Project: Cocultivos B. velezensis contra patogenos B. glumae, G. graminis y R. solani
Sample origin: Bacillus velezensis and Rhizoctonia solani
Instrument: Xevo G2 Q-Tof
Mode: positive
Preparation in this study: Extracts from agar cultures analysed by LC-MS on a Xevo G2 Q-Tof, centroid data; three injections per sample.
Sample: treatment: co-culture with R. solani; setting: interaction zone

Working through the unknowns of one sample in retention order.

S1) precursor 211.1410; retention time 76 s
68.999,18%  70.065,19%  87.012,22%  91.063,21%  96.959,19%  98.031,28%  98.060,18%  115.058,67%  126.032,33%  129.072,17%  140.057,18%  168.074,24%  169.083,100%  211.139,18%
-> Low-mass fragments fit 70.065 C4H8N+. No confident formula. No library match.

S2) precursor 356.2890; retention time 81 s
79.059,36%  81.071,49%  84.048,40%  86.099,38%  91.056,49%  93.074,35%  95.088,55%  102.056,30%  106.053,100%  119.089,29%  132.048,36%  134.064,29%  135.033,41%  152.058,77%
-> Low-mass fragments fit 102.056 C4H8NO2+. No confident formula. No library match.

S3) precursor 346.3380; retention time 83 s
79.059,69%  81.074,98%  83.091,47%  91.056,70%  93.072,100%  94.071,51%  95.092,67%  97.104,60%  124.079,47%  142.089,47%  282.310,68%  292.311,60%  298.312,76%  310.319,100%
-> No confident formula. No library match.

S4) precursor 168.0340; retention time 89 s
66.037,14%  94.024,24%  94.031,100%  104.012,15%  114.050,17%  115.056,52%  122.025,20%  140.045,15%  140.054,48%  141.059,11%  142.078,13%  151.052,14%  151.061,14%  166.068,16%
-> No confident formula. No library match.

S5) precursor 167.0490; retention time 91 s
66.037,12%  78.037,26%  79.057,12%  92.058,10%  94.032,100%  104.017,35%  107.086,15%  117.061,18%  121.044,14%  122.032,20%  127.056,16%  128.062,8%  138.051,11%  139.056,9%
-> Precursor loses CH2O2 to 121.044. No confident formula. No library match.

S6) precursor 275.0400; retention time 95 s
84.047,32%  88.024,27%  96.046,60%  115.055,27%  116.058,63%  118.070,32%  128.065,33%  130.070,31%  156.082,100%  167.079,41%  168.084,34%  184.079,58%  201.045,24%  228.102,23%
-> No confident formula. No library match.

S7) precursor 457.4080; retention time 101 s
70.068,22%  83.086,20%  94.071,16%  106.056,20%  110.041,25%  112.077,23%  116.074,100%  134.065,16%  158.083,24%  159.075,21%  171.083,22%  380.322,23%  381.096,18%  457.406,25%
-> Low-mass fragments fit 112.077 C6H10NO+, 83.086 C6H11+. No confident formula. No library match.

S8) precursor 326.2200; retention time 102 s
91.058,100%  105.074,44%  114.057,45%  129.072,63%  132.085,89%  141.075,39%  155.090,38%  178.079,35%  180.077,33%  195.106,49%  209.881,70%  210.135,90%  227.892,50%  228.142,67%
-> No confident formula. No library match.

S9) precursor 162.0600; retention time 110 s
65.046,8%  80.933,14%  89.042,100%[C4H9S+ (C2H3NO2 lost)]  91.058,26%[C4H11S+ (C2HNO2 lost)]  92.056,10%  94.073,10%  103.054,14%  105.074,14%  115.051,22%  116.054,87%[C5H10NS+ (CH2O2 lost)]  117.058,12%  118.023,11%  118.091,10%  144.050,80%
-> Tentative composition C6H12NO2S+. Another ion of the same compound would help confirm this.

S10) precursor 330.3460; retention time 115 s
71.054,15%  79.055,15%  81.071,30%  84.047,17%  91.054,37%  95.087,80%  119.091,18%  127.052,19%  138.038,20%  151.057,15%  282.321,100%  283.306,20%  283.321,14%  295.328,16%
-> Low-mass fragments fit 95.087 C7H11+, 81.071 C6H9+, 79.055 C6H7+. No confident formula. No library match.

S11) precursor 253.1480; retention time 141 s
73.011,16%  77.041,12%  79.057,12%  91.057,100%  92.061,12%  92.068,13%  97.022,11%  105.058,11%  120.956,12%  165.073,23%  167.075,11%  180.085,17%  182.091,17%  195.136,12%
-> No confident formula. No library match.

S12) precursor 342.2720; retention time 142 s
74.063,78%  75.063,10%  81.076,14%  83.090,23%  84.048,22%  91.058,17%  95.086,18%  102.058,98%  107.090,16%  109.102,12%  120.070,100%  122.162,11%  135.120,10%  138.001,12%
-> Low-mass fragments fit 109.102 C8H13+, 95.086 C7H11+. No confident formula. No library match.

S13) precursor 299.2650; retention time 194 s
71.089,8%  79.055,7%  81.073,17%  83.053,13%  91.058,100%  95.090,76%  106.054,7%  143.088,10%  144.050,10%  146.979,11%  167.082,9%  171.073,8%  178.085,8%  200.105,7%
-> Low-mass fragments fit 79.055 C6H7+. No confident formula. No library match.

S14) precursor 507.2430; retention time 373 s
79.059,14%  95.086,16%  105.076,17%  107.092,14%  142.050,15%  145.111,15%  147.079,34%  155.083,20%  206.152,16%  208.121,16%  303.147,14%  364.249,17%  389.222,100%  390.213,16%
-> Low-mass fragments fit 155.083 C7H11N2O2+, 95.086 C7H11+. No confident formula. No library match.

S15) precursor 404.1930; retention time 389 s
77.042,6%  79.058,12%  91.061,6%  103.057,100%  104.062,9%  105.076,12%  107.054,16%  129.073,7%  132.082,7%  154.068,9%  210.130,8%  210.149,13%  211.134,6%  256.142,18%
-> Tentative composition C22H30NO4S+. A better scan would help confirm this.

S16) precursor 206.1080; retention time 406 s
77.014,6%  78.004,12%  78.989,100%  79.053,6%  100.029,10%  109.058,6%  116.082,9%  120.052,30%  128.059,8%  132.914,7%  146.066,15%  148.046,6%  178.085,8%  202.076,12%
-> Low-mass fragments fit 116.082 C4H10N3O+. No confident formula. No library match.

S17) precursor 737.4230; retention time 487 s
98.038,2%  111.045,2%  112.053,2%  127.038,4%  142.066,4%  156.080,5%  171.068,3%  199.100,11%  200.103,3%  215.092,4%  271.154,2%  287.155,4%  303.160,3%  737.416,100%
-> Low-mass fragments fit 142.066 C10H8N+. No confident formula. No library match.

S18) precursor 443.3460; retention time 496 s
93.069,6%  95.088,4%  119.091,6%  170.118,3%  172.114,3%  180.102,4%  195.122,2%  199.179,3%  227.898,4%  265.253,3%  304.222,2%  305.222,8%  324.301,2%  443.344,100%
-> Low-mass fragments fit 172.114 C12H14N+. No confident formula. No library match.

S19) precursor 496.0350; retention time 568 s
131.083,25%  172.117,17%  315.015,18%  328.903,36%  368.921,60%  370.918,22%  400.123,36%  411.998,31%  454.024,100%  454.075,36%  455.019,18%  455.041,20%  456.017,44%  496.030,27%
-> Precursor loses C2H2O to 454.024. No confident formula. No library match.

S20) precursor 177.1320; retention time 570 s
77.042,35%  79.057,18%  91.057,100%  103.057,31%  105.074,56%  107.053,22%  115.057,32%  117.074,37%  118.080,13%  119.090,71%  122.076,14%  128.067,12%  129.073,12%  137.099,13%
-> No confident formula. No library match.

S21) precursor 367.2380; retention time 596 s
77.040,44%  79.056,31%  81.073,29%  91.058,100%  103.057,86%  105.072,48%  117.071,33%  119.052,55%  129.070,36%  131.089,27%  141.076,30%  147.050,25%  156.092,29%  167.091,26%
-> Low-mass fragments fit 129.070 C10H9+, 117.071 C9H9+. No confident formula. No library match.

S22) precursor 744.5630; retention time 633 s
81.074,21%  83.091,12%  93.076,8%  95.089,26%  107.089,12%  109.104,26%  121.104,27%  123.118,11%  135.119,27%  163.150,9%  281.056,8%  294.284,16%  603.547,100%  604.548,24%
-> Tentative composition C41H79NO8P+. Much of the strong signal is not assigned to this ion.

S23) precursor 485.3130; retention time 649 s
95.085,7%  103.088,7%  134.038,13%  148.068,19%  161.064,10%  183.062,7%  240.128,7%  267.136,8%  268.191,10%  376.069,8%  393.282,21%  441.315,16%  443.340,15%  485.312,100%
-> Low-mass fragments fit 103.088 C4H11N2O+. No confident formula. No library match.

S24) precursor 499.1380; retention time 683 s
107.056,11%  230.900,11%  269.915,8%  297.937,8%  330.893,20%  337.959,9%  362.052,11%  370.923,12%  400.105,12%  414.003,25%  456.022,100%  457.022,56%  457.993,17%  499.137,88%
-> No confident formula. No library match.

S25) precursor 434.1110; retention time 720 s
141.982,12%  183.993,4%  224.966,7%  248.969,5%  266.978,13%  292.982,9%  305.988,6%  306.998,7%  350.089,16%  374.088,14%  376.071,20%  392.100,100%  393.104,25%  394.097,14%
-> Precursor loses C2H2O to 392.100, C2H4O2 to 374.088. No confident formula. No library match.

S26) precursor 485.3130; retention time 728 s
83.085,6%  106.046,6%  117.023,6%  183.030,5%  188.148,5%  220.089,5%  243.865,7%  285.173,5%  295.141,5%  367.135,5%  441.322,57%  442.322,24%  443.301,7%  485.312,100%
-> Precursor loses C2H2O to 443.301, CO2 to 441.322. No confident formula. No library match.

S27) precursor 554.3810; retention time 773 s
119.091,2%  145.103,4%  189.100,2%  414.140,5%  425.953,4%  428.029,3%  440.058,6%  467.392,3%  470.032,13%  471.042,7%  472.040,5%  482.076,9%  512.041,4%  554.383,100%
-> Low-mass fragments fit 145.103 C11H13+. No confident formula. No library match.

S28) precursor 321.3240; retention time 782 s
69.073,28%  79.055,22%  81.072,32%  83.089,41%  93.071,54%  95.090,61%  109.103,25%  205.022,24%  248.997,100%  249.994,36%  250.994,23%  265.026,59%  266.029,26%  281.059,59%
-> Low-mass fragments fit 93.071 C7H9+, 79.055 C6H7+. No confident formula. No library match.

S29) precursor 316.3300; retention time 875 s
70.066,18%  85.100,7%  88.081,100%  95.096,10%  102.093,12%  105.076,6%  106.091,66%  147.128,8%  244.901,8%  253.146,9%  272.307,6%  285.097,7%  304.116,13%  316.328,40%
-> Low-mass fragments fit 70.066 C4H8N+. No confident formula. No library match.
